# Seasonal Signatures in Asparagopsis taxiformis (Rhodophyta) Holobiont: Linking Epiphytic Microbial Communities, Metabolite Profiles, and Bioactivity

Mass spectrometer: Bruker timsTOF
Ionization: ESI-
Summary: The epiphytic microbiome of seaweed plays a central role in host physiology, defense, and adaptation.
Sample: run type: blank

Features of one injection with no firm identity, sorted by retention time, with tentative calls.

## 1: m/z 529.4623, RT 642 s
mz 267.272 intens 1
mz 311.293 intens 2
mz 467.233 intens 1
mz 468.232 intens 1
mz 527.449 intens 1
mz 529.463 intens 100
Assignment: Ion formula probably C35H61O3-. This scan alone may not settle the call.

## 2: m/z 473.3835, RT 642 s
mz 219.084 intens 6
mz 387.274 intens 5 "C21H39O6- (C6H14 lost)"
mz 457.355 intens 4 "C26H49O6- (CH4 lost)"
mz 473.386 intens 100 "precursor"
Assignment: The ion is C27H53O6-. This scan alone may not settle the call.

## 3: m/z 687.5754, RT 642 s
mz 480.267 intens 28
mz 534.355 intens 27
mz 641.573 intens 100 "C39H77O6- (CH2O2 lost)"
mz 642.579 intens 81
mz 643.572 intens 42
Assignment: Ion formula probably C40H79O8-. This scan alone may not settle the call.

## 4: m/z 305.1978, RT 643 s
mz 219.088 intens 100 "C9H15O6- (C6H14 lost)"
mz 220.091 intens 15
mz 289.167 intens 66
mz 290.173 intens 16
mz 305.197 intens 27 "precursor"
Assignment: Ion formula probably C15H29O6-. This scan alone may not settle the call.

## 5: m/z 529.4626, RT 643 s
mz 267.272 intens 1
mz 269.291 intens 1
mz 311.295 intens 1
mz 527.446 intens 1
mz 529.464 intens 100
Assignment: The ion is C35H61O3-. This scan alone may not settle the call.

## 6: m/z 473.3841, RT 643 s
mz 219.088 intens 8 "C9H15O6-"
mz 220.089 intens 4
mz 387.276 intens 6 "C21H39O6- (C6H14 lost)"
mz 457.354 intens 5 "C26H49O6- (CH4 lost)"
mz 473.385 intens 100 "precursor"
Assignment: The ion is C27H53O6-. This scan alone may not settle the call.

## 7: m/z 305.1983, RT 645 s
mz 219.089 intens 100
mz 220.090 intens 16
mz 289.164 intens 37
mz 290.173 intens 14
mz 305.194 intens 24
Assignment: Ion formula probably C15H29O6-. This scan alone may not settle the call.

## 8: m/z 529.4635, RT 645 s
mz 269.286 intens 1 "C18H37O-"
mz 311.295 intens 2 "C20H39O2-"
mz 529.462 intens 100 "precursor"
Assignment: Ion formula probably C35H61O3-. Likely class: Fatty Acyls.
